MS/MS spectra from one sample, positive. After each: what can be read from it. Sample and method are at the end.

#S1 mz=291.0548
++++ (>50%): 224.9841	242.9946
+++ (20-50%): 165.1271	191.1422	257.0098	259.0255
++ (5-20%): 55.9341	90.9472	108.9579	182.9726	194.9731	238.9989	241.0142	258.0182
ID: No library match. No formula scored well. RT 17.0 min.

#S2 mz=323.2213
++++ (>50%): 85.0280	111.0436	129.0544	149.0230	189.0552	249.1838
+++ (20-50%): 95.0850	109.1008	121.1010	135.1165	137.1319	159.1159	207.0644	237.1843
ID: Best ion formula, uncertain: C19H31O4+. Estimated probability 0.81. RT 17.9 min.
Peak formulas, by exact mass: 249.1838: C16H25O2+ (loss of C3H6O2); 237.1843: C15H25O2+ (loss of C4H6O2); 159.1159: C12H15+; 149.0230: C8H5O3+; 137.1319: C10H17+; 135.1165: C10H15+; 129.0544: C6H9O3+; 121.1010: C9H13+; 111.0436: C6H7O2+; 109.1008: C8H13+; 95.0850: C7H11+; 85.0280: C4H5O2+

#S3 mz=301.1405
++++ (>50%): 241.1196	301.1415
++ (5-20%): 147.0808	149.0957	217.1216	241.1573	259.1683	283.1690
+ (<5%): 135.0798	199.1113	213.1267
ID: Likely formula C16H22O4 ([M+Na]+, ion C16H22NaO4+). Estimated probability 0.73. RT 14.8 min.
Peak formulas, by exact mass: 301.1415: C16H22NaO4+ (precursor); 241.1196: C14H18NaO2+ (loss of C2H4O2); 217.1216: C14H17O2+ (loss of C2H5NaO2); 213.1267: C15H17O+ (loss of CH5NaO3); 199.1113: C14H15O+; 149.0957: C10H13O+; 147.0808: C10H11O+; 135.0798: C9H11O+

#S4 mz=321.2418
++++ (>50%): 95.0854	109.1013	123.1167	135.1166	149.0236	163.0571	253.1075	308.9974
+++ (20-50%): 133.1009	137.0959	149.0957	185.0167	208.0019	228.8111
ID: Likely formula C20H32O3 ([M+H]+, ion C20H33O3+). RT 20.3 min.

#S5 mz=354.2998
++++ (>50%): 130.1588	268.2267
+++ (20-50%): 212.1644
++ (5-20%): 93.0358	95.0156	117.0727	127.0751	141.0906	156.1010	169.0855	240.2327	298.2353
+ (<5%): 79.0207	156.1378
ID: Likely formula C21H39NO3 ([M+H]+, ion C21H40NO3+). Estimated probability 0.86. RT 20.7 min.
Peak formulas, by exact mass: 268.2267: C16H30NO2+ (loss of C5H10O); 240.2327: C15H30NO+; 212.1644: C12H22NO2+; 169.0855: C9H13O3+; 156.1378: C9H18NO+; 156.1010: C8H14NO2+; 141.0906: C8H13O2+; 130.1588: C8H20N+; 127.0751: C7H11O2+

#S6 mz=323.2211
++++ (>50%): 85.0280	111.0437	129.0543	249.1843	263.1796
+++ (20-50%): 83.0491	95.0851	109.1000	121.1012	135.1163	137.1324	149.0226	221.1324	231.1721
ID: Best ion formula, uncertain: C19H31O4+. Estimated probability 0.81. RT 18.9 min.
Peak formulas, by exact mass: 249.1843: C16H25O2+ (loss of C3H6O2); 221.1324: C17H17+; 149.0226: C8H5O3+; 137.1324: C10H17+; 135.1163: C10H15+; 129.0543: C6H9O3+; 121.1012: C9H13+; 111.0437: C6H7O2+; 109.1000: C8H13+; 95.0851: C7H11+; 85.0280: C4H5O2+; 83.0491: C5H7O+

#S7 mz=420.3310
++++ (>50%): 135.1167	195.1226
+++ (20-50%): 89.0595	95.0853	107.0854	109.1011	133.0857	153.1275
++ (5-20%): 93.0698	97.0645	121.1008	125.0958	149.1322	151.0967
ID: Likely formula C22H42O6 ([M+NH4]+, ion C22H46NO6+). Estimated probability 0.90. RT 16.6 min.
Peak formulas, by exact mass: 195.1226: C8H19O5+; 153.1275: C10H17O+; 151.0967: C6H15O4+; 149.1322: C11H17+; 135.1167: C10H15+; 125.0958: C8H13O+; 121.1008: C9H13+; 109.1011: C8H13+; 107.0854: C8H11+; 97.0645: C6H9O+; 95.0853: C7H11+; 93.0698: C7H9+

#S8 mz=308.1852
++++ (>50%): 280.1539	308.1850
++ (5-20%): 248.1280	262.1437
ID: Likely formula C17H25NO4 ([M+H]+, ion C17H26NO4+). Estimated probability 0.86. RT 17.9 min.
Peak formulas, by exact mass: 308.1850: C17H26NO4+ (precursor); 280.1539: C15H22NO4+ (loss of C2H4); 262.1437: C15H20NO3+ (loss of C2H6O); 248.1280: C14H18NO3+ (loss of C3H8O)
Possible structures for C17H25NO4 [M+H]+ (probability): CCOC(=O)c1c(O)c(CCC(C)C)c2n(c1=O)CCCC2: 0.12; 9-Methylstreptimidone, CC=CC(C)=CC(C)C(=O)CC(O)CC1CC(=O)NC(=O)C1: 0.09; something else: 0.79

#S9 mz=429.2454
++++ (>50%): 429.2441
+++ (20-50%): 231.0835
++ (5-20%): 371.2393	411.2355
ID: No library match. Candidate ion formulas, none certain: C26H37O3S+ 0.46. Precursor loses H2O to 411.2355. RT 14.4 min.

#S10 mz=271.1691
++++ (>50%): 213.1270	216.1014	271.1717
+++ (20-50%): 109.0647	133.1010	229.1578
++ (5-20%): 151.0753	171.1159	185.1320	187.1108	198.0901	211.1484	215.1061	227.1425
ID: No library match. No formula scored well. Precursor loses C2H2O to 229.1578, C4H8 to 215.1061, C2H4O2 to 211.1484. Small ions: 151.0753 C9H11O2+, 133.1010 C10H13+, 109.0647 C7H9O+. RT 9.1 min.

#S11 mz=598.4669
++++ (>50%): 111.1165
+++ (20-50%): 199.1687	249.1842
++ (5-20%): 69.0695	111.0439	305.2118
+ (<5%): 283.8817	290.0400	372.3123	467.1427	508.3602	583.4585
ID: Best ion formula, uncertain: C34H64NO7+. Estimated probability 0.73. RT 22.2 min.
Peak formulas, by exact mass: 249.1842: C16H25O2+; 199.1687: C12H23O2+; 111.1165: C8H15+; 111.0439: C6H7O2+; 69.0695: C5H9+

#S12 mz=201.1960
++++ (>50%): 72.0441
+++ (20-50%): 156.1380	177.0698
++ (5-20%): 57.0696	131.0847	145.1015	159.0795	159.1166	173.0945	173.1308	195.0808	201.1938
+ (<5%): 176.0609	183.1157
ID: Best ion formula, uncertain: C11H25N2O+. This spectrum alone may not be enough to confirm it. Estimated probability 0.80. RT 15.6 min.
Peak formulas, by exact mass: 201.1938: C11H25N2O+ (precursor); 156.1380: C9H18NO+ (loss of C2H7N); 72.0441: C3H6NO+; 57.0696: C4H9+
Possible structures for C11H24N2O [M+H]+ (probability): CCCCCCNCCCNC(C)=O (in silico): 0.09; CCC(C)C(C)NCCCNC(C)=O (in silico): 0.04; something else: 0.87

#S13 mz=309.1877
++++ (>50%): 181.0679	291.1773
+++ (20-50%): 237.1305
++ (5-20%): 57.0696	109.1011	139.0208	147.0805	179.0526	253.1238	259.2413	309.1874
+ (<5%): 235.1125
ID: Best ion formula, uncertain: C18H29O2S+. Estimated probability 0.82. RT 19.6 min.
Peak formulas, by exact mass: 309.1874: C18H29O2S+ (precursor); 291.1773: C18H27OS+ (loss of H2O); 237.1305: C14H21OS+ (loss of C4H8O); 181.0679: C10H13OS+; 179.0526: C10H11OS+; 147.0805: C10H11O+; 139.0208: C7H7OS+; 109.1011: C8H13+; 57.0696: C4H9+

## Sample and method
Acquired on: Q Exactive
Study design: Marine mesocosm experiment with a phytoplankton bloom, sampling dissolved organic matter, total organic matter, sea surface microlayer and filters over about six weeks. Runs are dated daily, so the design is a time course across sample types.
Run type: blank
Study: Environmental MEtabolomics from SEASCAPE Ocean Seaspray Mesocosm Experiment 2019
